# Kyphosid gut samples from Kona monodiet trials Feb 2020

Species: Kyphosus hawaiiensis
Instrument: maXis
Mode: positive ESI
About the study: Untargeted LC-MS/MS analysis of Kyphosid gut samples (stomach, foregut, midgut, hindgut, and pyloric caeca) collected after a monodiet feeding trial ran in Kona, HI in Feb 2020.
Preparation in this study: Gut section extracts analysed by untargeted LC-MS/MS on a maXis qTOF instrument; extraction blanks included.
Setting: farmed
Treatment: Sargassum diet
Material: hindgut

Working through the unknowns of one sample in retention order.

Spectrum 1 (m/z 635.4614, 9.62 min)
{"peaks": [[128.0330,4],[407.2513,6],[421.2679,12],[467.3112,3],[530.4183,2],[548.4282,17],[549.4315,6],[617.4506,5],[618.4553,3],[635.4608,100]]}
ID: C34H64N2NaO7+; most likely C34H64N2O7 as [M+Na]+. No structure assigned. Likely class: Carboxylic acids and derivatives. Estimated probability 0.96.
Peak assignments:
  128.0330 C3H7NNaO3+
  407.2513 C20H36N2NaO5+
  421.2679 C21H38N2NaO5+
  530.4183 C31H57NNaO4+
  548.4282 C31H59NNaO5+
  617.4506 C34H62N2NaO6+
  635.4608 precursor
Chance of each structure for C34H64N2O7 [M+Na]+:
  CC(C)CCCCCCCCCCC(CC(=O)NCC(=O)NC(CO)C(=O)O)OC(=O)CCCCCCCCCC(C)C (in silico) (7%)
  CCCCCCCCCCCCC(=O)OC(CCCCCCCC)CCCCCCC(=O)NCC(=O)NC(CO)C(=O)O (6%)
  CC(C)CCCCCCCCCCC(=O)OC(CCCCCCCCCC(C)C)CC(=O)NCC(=O)NC(CO)C(=O)O (in silico) (4%)
  CCCCCCCCCCCCCC(=O)OC(CCCCCCC)CCCCCCC(=O)NCC(=O)NC(CO)C(=O)O (4%)
  other (79%)

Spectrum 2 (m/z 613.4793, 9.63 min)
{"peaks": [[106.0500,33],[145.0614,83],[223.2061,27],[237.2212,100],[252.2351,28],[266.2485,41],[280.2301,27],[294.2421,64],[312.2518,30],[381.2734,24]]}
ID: C34H65N2O7+; most likely C34H64N2O7 as [M+H]+. No structure assigned. Likely class: Carboxylic acids and derivatives. Estimated probability 0.94.
Peak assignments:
  106.0500 C3H8NO3+
  145.0614 C5H9N2O3+
  223.2061 C15H27O+
  237.2212 C16H29O+
  266.2485 C17H32NO+
Chance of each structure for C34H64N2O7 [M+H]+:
  CCCCCCCCCCCCCC(=O)OC(CCCCCCC)CCCCCCC(=O)NCC(=O)NC(CO)C(=O)O (7%)
  CCCCCCCCCCCCC(=O)OC(CCCCCCCC)CCCCCCC(=O)NCC(=O)NC(CO)C(=O)O (3%)
  CC(C)CCCCCCCCCCC(=O)OC(CCCCCCCCCC(C)C)CC(=O)NCC(=O)NC(CO)C(=O)O (in silico) (3%)
  other (87%)

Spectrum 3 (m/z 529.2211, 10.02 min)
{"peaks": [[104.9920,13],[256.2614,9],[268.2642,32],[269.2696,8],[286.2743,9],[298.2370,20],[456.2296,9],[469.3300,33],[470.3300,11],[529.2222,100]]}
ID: No confident match or formula.

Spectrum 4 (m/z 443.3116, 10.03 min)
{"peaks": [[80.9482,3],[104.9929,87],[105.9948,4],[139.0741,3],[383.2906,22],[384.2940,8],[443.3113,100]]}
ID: Precursor loses C2H4O2 to 383.2906. Candidate ion formulas, none certain: C23H43N2O6+ (63% of fragment height).

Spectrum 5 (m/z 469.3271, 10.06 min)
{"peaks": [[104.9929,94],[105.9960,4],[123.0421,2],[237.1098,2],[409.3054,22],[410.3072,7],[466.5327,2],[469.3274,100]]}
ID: Candidate ion formulas, none certain: C25H45N2O6+ (39% of fragment height).

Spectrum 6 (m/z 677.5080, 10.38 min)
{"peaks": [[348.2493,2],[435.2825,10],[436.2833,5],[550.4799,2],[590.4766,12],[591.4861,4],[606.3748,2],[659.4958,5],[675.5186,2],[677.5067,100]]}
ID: C37H70N2NaO7+; most likely C37H70N2O7 as [M+Na]+. No structure assigned.

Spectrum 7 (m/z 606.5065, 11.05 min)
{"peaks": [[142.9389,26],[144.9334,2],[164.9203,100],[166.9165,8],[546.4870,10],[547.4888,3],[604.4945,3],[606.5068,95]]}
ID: Reads as inorganic or metal-containing ion. Estimated probability 0.65.

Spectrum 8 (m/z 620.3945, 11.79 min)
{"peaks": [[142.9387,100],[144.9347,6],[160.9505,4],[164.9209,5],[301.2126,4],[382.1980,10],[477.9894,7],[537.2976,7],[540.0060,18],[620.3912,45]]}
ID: Ion formula probably C38H54NO6+. The call may need more than this one scan. Some main peaks are unassigned, so the spectrum may be mixed.

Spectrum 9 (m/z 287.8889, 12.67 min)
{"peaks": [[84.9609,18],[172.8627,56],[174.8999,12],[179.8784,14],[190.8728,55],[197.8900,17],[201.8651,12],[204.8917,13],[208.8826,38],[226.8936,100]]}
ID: Reads as inorganic or metal-containing ion. Estimated probability 0.80.
